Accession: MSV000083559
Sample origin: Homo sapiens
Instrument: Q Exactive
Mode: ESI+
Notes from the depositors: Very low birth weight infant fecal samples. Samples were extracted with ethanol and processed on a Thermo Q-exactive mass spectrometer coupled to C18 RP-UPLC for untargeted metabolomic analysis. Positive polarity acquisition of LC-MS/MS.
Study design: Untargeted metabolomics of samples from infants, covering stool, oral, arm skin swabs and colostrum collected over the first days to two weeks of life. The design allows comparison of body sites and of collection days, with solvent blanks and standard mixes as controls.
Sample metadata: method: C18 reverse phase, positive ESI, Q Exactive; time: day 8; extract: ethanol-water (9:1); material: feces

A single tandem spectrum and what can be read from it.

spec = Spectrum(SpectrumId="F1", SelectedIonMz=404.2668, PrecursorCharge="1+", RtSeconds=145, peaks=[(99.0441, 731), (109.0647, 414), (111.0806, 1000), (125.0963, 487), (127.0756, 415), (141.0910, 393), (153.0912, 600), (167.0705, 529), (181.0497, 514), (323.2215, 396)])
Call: Tentative formulas, best first: C20H38NO7+ (score 0.20, explains 100%).
